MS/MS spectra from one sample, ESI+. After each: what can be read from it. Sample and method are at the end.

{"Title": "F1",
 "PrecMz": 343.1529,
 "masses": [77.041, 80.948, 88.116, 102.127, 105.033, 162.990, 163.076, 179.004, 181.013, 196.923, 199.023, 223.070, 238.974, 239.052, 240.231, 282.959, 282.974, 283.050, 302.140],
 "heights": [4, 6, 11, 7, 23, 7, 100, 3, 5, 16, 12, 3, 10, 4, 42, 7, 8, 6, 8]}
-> Tentatively Di(propylene glycol) dibenzoate, CC(COCC(C)OC(=O)c1ccccc1)OC(=O)c1ccccc1 (C20H22O5, [M+H]+). Observed at 986 s.
Assigned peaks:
- 105.033: C7H5O+
- 163.076: C10H11O2+
- 181.013: C8H5O5+
Structure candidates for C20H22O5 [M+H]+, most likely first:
- Di(propylene glycol) dibenzoate, CC(COCC(C)OC(=O)c1ccccc1)OC(=O)c1ccccc1 0.70
- 2-(2-benzoyloxypropoxy)propyl benzoate, CC(COC(=O)c1ccccc1)OCC(C)OC(=O)c1ccccc1 0.10
- 3-(3-benzoyloxypropoxy)propyl benzoate, O=C(OCCCOCCCOC(=O)c1ccccc1)c1ccccc1 0.07
- not listed 0.13

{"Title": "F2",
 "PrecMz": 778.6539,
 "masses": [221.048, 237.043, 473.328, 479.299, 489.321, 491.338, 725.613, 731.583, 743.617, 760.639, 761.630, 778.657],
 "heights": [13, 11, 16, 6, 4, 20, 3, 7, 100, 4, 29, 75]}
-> Mass differences fit NH3 to 761.630, H2O + NH3 to 743.617. Observed at 998 s.

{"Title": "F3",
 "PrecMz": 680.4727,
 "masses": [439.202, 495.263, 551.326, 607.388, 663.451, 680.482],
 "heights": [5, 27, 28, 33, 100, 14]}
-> Likely Tris(2,4-di-tert-butylphenyl)phosphate, CC(C)(C)c1ccc(OP(=O)(Oc2ccc(C(C)(C)C)cc2C(C)(C)C)Oc2ccc(C(C)(C)C)cc2C(C)(C)C)c(C(C)(C)C)c1 or a close isomer (C42H63O4P, [M+NH4]+). Observed at 1006 s.
Assigned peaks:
- 439.202: C26H32O4P+
- 551.326: C34H48O4P+
- 607.388: C38H56O4P+
- 663.451: C42H64O4P+
- 680.482: precursor
Structure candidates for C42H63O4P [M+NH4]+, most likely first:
- Tris(2,4-di-tert-butylphenyl)phosphate, CC(C)(C)c1ccc(OP(=O)(Oc2ccc(C(C)(C)C)cc2C(C)(C)C)Oc2ccc(C(C)(C)C)cc2C(C)(C)C)c(C(C)(C)C)c1 0.36
- tris(3,5-ditert-butylphenyl) phosphate, CC(C)(C)c1cc(OP(=O)(Oc2cc(C(C)(C)C)cc(C(C)(C)C)c2)Oc2cc(C(C)(C)C)cc(C(C)(C)C)c2)cc(C(C)(C)C)c1 0.04
- not listed 0.60

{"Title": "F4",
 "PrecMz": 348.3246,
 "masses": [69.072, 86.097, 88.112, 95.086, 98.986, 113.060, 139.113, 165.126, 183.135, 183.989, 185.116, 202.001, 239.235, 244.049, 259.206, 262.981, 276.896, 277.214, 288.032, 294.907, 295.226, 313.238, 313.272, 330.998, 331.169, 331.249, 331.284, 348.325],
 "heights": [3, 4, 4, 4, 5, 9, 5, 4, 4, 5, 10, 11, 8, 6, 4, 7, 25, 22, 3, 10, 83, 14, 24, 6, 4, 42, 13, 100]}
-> Ion formula probably C23H42NO+. The call may need more than this one scan. Much of the strong signal is not assigned to this ion. Observed at 1039 s.

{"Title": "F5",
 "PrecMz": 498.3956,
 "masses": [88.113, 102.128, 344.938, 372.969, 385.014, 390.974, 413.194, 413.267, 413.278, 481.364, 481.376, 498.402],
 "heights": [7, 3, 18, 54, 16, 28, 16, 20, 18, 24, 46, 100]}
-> Fragments with one fitting formula: 102.128 C6H16N+, 88.113 C5H14N+. Observed at 1060 s.

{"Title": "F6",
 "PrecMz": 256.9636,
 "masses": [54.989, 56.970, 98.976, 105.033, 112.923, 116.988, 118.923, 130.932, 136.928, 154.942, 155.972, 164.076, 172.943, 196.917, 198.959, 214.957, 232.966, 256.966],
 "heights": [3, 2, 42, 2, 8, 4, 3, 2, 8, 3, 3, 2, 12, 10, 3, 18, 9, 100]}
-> Reads as inorganic or metal-containing ion. Observed at 1103 s.

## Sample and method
Species: Homo sapiens
Material: plasma
Time: visit 4
Clinical group: metabolic syndrome
Dataset: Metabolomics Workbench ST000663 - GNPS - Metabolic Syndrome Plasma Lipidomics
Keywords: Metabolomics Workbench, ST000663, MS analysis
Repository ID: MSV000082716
